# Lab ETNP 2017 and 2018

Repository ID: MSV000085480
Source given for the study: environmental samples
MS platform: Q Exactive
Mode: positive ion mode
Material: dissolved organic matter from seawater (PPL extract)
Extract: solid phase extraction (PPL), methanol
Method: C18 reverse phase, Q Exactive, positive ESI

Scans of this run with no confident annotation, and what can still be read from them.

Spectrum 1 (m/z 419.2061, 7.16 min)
419.2094[999] precursor;401.1999[407];355.1871[322];401.1498[316];355.1531[306];337.1810[286] C22H25O3+ (CH6O4 lost);383.1879[267];119.0858[264] C9H11+;157.1015[254] C12H13+;295.1694[243] C20H23O2+;281.1534[238] C19H21O2+;105.0699[232] C8H9+;341.1743[230] C21H25O4+ (C2H6O3 lost);313.1430[224] C19H21O4+;387.1410[222];373.1639[220] C21H25O6+ (C2H6O lost);295.1331[205];309.1855[203] C21H25O2+;109.0650[200] C7H9O+;373.2027[197];173.0962[194] C12H13O+;199.1112[193] C14H15O+;107.0856[192] C8H11+;327.1602[191] C20H23O4+ (C3H8O3 lost);267.1382[191] C18H19O2+;327.1974[190];145.1015[186] C11H13+;151.0752[185] C9H11O2+;133.1014[185] C10H13+;187.1119[180] C13H15O+;223.1490[180] C17H19+;209.1331[178] C16H17+;383.1473[177];213.1277[172] C15H17O+;161.0963[167] C11H13O+;241.1226[163] C16H17O2+
Annotation: Composition C23H31O7+; not identified further. Confidence 0.94.

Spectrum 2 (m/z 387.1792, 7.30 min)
387.1789[999] precursor;369.1711[150];341.1752[102] C21H25O4+ (CH2O2 lost);323.1642[58] C21H23O3+ (CH2O2 + H2O lost);157.1015[55] C12H13+;95.0857[50] C7H11+;199.1119[50] C14H15O+;351.1586[49] C22H23O4+ (2 H2O lost);295.1702[49] C20H23O2+ (C2H4O4 lost);107.0856[47] C8H11+;281.1535[47] C19H21O2+;159.1170[47] C12H15+;171.1169[46] C13H15+;183.1168[46] C14H15+;173.0957[45] C12H13O+;323.2011[45];237.1274[43] C17H17O+;109.0650[42] C7H9O+;241.1224[40] C16H17O2+;145.1013[40] C11H13+;133.1010[39] C10H13+;215.1066[39] C14H15O2+;197.1328[39] C15H17+;327.1580[38];343.1890[38];93.0699[37] C7H9+;309.1487[37] C20H21O3+ (C2H6O3 lost);121.1012[37] C9H13+;187.1123[37] C13H15O+;341.1387[37] C20H21O5+ (C2H6O lost);119.0857[37] C9H11+;211.1117[36] C15H15O+;195.1177[36] C15H15+;201.1277[36] C14H17O+;343.1519[35];209.1331[35] C16H17+
Annotation: Best ion formula, uncertain: C22H27O6+. Confidence 0.55.

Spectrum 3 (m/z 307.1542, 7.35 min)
307.1537[999] precursor;289.1802[735];289.1441[516] C17H21O4+ (H2O lost);187.1121[449] C13H15O+;261.1484[413] C16H21O3+ (CH2O2 lost);205.1227[386] C13H17O2+;243.1385[378] C16H19O2+ (CH2O2 + H2O lost);271.1693[370];201.1274[363] C14H17O+;159.1170[341] C12H15+;251.1275[320] C14H19O4+ (C3H4O lost);95.0493[319] C6H7O+;243.1748[306];133.1012[298] C10H13+;145.1013[286] C11H13+;119.0856[284] C9H11+;173.1327[282] C13H17+;109.1013[280] C8H13+;107.0855[279] C8H11+;215.1072[262] C14H15O2+ (C3H8O3 lost);121.1012[241] C9H13+;271.1347[238];219.1377[228] C14H19O2+ (C3H4O3 lost);229.1230[227] C15H17O2+ (C2H6O3 lost);261.1865[218];173.0964[210] C12H13O+;171.1170[209] C13H15+;157.1010[206] C12H13+;95.0857[199] C7H11+;247.1335[199] C15H19O3+ (C2H4O2 lost);215.1428[181] C15H19O+ (C2H4O4 lost);111.0806[178] C7H11O+;233.1170[174] C14H17O3+ (C3H6O2 lost);159.0808[173] C11H11O+;135.0804[172] C9H11O+;109.0649[172] C7H9O+
Annotation: Likely formula C17H22O5 ([M+H]+, ion C17H23O5+). Confidence 0.79.

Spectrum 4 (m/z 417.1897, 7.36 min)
417.1898[999] precursor;399.1773[129];371.1858[89] C22H27O5+ (CH2O2 lost);107.0852[80] C8H11+;399.2196[68];353.1732[64];157.1016[61] C12H13+;121.1013[60] C9H13+;119.0858[56] C9H11+;197.1329[54] C15H17+;135.0804[52] C9H11O+;325.1794[52] C21H25O3+ (C2H4O4 lost);209.1330[51] C16H17+;255.1392[49];93.0700[49] C7H9+;307.1689[48] C21H23O2+;353.2114[47];109.1012[47] C8H13+;169.1013[47] C13H13+;355.1910[46] C22H27O4+ (CH2O3 lost);159.1170[46] C12H15+;147.0804[45] C10H11O+;109.0648[44] C7H9O+;105.0700[44] C8H9+;187.1122[44] C13H15O+;95.0854[43] C7H11+;385.1633[43];335.1657[42];131.0858[42] C10H11+;197.0957[41] C14H13O+;311.1644[41] C20H23O3+;211.1119[41] C15H15O+;281.1549[40];185.1324[40] C14H17+;293.1543[40] C20H21O2+;137.0969[40] C9H13O+
Annotation: Composition C23H29O7+; not identified further. A better scan would help confirm this. Confidence 0.93.

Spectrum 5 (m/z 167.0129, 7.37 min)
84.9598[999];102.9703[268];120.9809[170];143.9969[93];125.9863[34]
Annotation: Reads as inorganic or metal-containing ion. Confidence 0.80.

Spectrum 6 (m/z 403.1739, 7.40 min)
403.1735[999] precursor;385.1606[120];339.1970[73];325.1803[69] C21H25O3+ (CH2O4 lost);385.2045[67];357.1679[65];339.1597[60] C21H23O4+ (CH2O2 + H2O lost);133.1014[55] C10H13+;95.0855[55] C7H11+;367.1922[55];341.1728[53];357.2066[53];311.1645[53] C20H23O3+ (C2H4O4 lost);183.1174[52] C14H15+;343.1548[52] C20H23O5+ (C2H4O2 lost);367.1519[52];145.1013[50] C11H13+;109.0651[49] C7H9O+;225.1276[49] C16H17O+;119.0856[46] C9H11+;297.1485[44] C19H21O3+;81.0702[43] C6H9+;297.1848[42] C20H25O2+;157.1013[42] C12H13+;211.1121[42] C15H15O+;93.0701[41] C7H9+;283.1699[41] C19H23O2+;159.1169[40] C12H15+;227.1067[39] C15H15O2+;143.0856[39] C11H11+;325.1435[39] C20H21O4+ (C2H6O3 lost);223.1485[37] C17H19+;279.1382[36] C19H19O2+;107.0857[36] C8H11+;215.1068[36] C14H15O2+;343.1915[35]
Annotation: Best ion formula, uncertain: C22H27O7+. A better scan would help confirm this. Confidence 0.85.

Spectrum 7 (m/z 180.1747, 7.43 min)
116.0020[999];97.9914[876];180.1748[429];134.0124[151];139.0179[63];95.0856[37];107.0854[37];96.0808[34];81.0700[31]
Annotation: Composition C12H22N+; not identified further. A better scan would help confirm this. Some main peaks are unassigned, so the spectrum may be mixed.

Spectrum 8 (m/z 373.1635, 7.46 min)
373.1628[999] precursor;355.1907[117];355.1577[96];309.1855[72];309.1489[62];327.1658[59];327.1912[59];145.1013[54] C11H13+;281.1545[53] C19H21O2+ (H5NaO4 lost);337.1790[46];119.0859[44] C9H11+;313.1433[42] C19H21O4+ (H5NaO2 lost);107.0855[42] C8H11+;187.1119[42] C13H15O+;211.1122[41] C15H15O+;81.0702[41] C6H9+;157.1014[41] C12H13+;171.1170[39] C13H15+;133.1013[38] C10H13+;225.1275[37] C16H17O+;295.1693[37];161.0962[36] C11H13O+;209.1326[36] C16H17+;267.1388[35] C18H19O2+;199.1120[35] C14H15O+;159.0804[35] C11H11O+;173.0965[34] C12H13O+;197.1324[33] C15H17+;121.1010[33] C9H13+;267.1742[32];135.0804[31] C9H11O+;239.1436[31] C17H19O+;341.1389[30];253.1234[30] C17H17O2+;285.1486[30] C18H21O3+ (CH5NaO3 lost);123.0804[30] C8H11O+
Annotation: Best ion formula, uncertain: C19H26NaO6+. Confidence 0.72.

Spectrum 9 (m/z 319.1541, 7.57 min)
319.1537[999] precursor;301.1803[427];301.1441[402] C18H21O4+ (H2O lost);283.1696[293];273.1490[284] C17H21O3+ (CH2O2 lost);171.1170[238] C13H15+;273.1851[222];227.1439[221] C16H19O+ (C2H4O4 lost);213.1281[220] C15H17O+;255.1387[219] C17H19O2+ (CH2O2 + H2O lost);185.1328[217] C14H17+;157.1014[199] C12H13+;159.1169[190] C12H15+;145.1015[189] C11H13+;199.1123[179] C14H15O+;259.1334[179] C16H19O3+ (C2H4O2 lost);245.1538[175] C16H21O2+ (C2H2O3 lost);217.1221[174] C14H17O2+;107.0857[168] C8H11+;241.1227[163] C16H17O2+ (C2H6O3 lost);119.0859[162] C9H11+;209.1325[161] C16H17+;255.1738[159];173.1328[152] C13H17+;175.1116[148] C12H15O+;143.0854[146] C11H11+;199.1481[145] C15H19+;173.0961[137] C12H13O+;231.1384[135] C15H19O2+ (C3H4O3 lost);133.1014[134] C10H13+;197.1321[130] C15H17+;241.1590[126] C17H21O+ (CH2O4 lost);187.1122[124] C13H15O+;95.0856[121] C7H11+;195.1176[120] C15H15+;121.1014[117] C9H13+
Annotation: Composition C18H23O5+; not identified further. Confidence 1.00.

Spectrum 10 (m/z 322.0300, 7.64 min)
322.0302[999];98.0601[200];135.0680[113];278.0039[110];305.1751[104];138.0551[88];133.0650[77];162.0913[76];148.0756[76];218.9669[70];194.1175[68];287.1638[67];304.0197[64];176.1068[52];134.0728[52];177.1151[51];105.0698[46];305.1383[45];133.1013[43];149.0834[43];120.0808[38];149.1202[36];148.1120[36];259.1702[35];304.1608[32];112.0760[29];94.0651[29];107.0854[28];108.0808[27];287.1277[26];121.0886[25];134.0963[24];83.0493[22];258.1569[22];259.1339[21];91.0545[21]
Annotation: Ranked ion formulas (unconfirmed): C15H13ClNO3S+ 0.43. Mass differences fit H2O to 304.0197. Low-mass fragments fit 120.0808 C8H10N+, 112.0760 C6H10NO+, 108.0808 C7H10N+, 107.0854 C8H11+, 105.0698 C8H9+, 98.0601 C5H8NO+, 94.0651 C6H8N+, 91.0545 C7H7+, 83.0493 C5H7O+. Commonly read as 120.0808 (phenylalanine immonium), though other structures fit.

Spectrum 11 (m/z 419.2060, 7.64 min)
419.2076[999] precursor;401.1995[355];383.1855[184] C23H27O5+ (2 H2O lost);401.1562[180];309.1845[159] C21H25O2+;121.1010[154] C9H13+;355.1909[153] C22H27O4+ (CH2O2 + H2O lost);133.1014[149] C10H13+;157.1015[145] C12H13+;119.0857[142] C9H11+;373.2017[136] C22H29O5+ (CH2O2 lost);95.0492[136] C6H7O+;173.0963[134] C12H13O+;107.0856[133] C8H11+;95.0856[128] C7H11+;209.1321[127] C16H17+;135.0802[127] C9H11O+;159.1170[126] C12H15+;341.1756[125] C21H25O4+ (C2H6O3 lost);337.1800[124] C22H25O3+ (CH6O4 lost);229.1224[120] C15H17O2+;239.1434[117] C17H19O+;199.1114[114] C14H15O+;109.0650[114] C7H9O+;93.0701[112] C7H9+;183.1166[111] C14H15+;197.1328[110] C15H17+;355.1546[109] C21H23O5+ (C2H8O2 lost);185.1320[108] C14H17+;295.1690[105] C20H23O2+;145.1014[104] C11H13+;147.0806[104] C10H11O+;131.0856[103] C10H11+;225.1279[102] C16H17O+;267.1391[101] C18H19O2+;375.1781[99]
Annotation: Best ion formula, uncertain: C23H31O7+. Confidence 0.70.

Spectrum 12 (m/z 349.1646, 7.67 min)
349.1634[999] precursor;331.1542[455] C19H23O5+ (H2O lost);331.1912[444];285.1487[329] C18H21O3+ (CH2O2 + H2O lost);285.1848[315];303.1591[273] C18H23O4+ (CH2O2 lost);313.1800[265];257.1540[261] C17H21O2+ (C2H4O4 lost);243.1381[257] C16H19O2+;171.1167[237] C13H15+;157.1013[236] C12H13+;313.1433[225] C19H21O4+ (2 H2O lost);303.1956[200];159.1171[189] C12H15+;187.1117[189] C13H15O+;229.1221[188] C15H17O2+;145.1015[188] C11H13+;95.0855[184] C7H11+;119.0857[183] C9H11+;289.1433[182] C17H21O4+ (C2H4O2 lost);271.1336[179] C17H19O3+ (C2H6O3 lost);107.0854[178] C8H11+;289.1805[174];121.1011[172] C9H13+;225.1285[169] C16H17O+;185.1328[167] C14H17+;183.1174[165] C14H15+;239.1433[165] C17H19O+;173.0961[163] C12H13O+;271.1697[162] C18H23O2+ (CH2O4 lost);201.1276[161] C14H17O+;215.1079[157];133.1013[149] C10H13+;267.1412[148];161.0962[146] C11H13O+;199.1482[142] C15H19+
Annotation: Likely formula C19H24O6 ([M+H]+, ion C19H25O6+). Confidence 0.87.

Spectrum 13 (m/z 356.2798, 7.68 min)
356.2818[999] precursor;123.1169[254] C9H15+;140.1435[137] C9H18N+;81.0701[120] C6H9+;321.1693[74];84.0809[67] C5H10N+;339.1824[59];275.1648[44];307.1544[42];293.1767[38];217.1423[37];303.1584[32];315.1591[30];121.1011[26] C9H13+;247.1713[23];95.0858[23] C7H11+;293.1408[21];261.1495[21];289.1451[18];339.1450[17];233.1554[17];279.1610[17];191.1075[14] C12H15O2+;315.1213[14];173.1331[13] C13H17+;133.1017[13] C10H13+;247.1345[13];321.1352[13];135.0806[13] C9H11O+;257.1543[12];139.1121[12] C9H15O+;161.0965[12] C11H13O+;177.1283[12] C12H17O+;119.0859[12] C9H11+;243.1393[11];215.1447[11]
Annotation: Likely formula C20H37NO4 ([M+H]+, ion C20H38NO4+). Likely class: Fatty Acyls. A better scan would help confirm this. Confidence 0.92.
Structure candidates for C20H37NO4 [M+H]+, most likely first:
COC(=O)CCCCCCCCC(=O)OC1CC(C)(C)NC(C)(C)C1 (in silico), p=0.18
none of these, p=0.82

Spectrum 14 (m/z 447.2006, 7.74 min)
447.2022[999] precursor;429.1814[163];107.0856[138] C8H11+;415.1736[123];383.1852[113] C23H27O5+ (CH2O2 + H2O lost);119.0859[111] C9H11+;157.1016[100] C12H13+;109.0648[100] C7H9O+;145.1010[98] C11H13+;161.0964[92] C11H13O+;135.0806[88] C9H11O+;211.1116[87] C15H15O+;171.1175[83] C13H15+;383.2245[81];121.1012[81] C9H13+;365.1744[79] C23H25O4+ (CH6O4 lost);105.0703[77] C8H9+;123.0805[76] C8H11O+;351.1577[75];217.1216[75] C14H17O2+;183.1170[75] C14H15+;369.1679[74];403.2093[74];165.0912[73] C10H13O2+;177.0913[73] C11H13O2+;411.2231[73];185.1321[71] C14H17+;309.1480[69] C20H21O3+;95.0856[68] C7H11+;109.1012[68] C8H13+;429.2350[68];197.1323[65] C15H17+;149.0956[64] C10H13O+;193.1017[63] C15H13+;93.0699[62] C7H9+;355.1909[61] C22H27O4+ (C2H4O4 lost)
Annotation: Likely formula C24H30O8 ([M+H]+, ion C24H31O8+). A better scan would help confirm this. Confidence 0.75.

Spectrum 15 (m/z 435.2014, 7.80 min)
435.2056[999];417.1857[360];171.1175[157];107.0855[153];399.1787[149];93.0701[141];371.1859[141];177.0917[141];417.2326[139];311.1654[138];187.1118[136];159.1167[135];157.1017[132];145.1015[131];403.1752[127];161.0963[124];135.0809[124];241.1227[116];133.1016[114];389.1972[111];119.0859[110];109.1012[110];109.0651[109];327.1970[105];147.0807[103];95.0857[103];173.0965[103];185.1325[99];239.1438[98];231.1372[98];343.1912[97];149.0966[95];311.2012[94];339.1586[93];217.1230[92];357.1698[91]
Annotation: Mass differences fit CH4O to 403.1752, CH2O2 to 389.1972, CH2O2 + H2O to 371.1859. Low-mass fragments fit 159.1167 C12H15+, 157.1017 C12H13+, 149.0966 C10H13O+, 145.1015 C11H13+, 135.0809 C9H11O+, 133.1016 C10H13+, 119.0859 C9H11+, 109.1012 C8H13+, 109.0651 C7H9O+, 107.0855 C8H11+, 95.0857 C7H11+, 93.0701 C7H9+.

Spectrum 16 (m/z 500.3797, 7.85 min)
117.0911[999] C6H13O2+;175.1330[419] C9H19O3+;233.1752[157] C12H25O4+;115.0755[143] C6H11O2+;99.0805[62] C6H11O+;483.3506[52];101.0963[44] C6H13O+
Annotation: [M+NH4]+ of C24H50O9, probably PPG (8), CC(O)COC(C)COC(C)COC(C)COC(C)COC(C)COC(C)COC(C)CO. Likely class: Organooxygen compounds. Confidence 0.76.
Structure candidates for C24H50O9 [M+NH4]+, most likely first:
PPG (8), CC(O)COC(C)COC(C)COC(C)COC(C)COC(C)COC(C)COC(C)CO, p=0.76
OCCCOCCCOCCCOCCCOCCCOCCCOCCCOCCCO, p=0.05
CC(O)COC(C)COC(C)COC(C)COCC(C)OCC(C)OCC(C)OCC(C)O, p=0.04
none of these, p=0.15
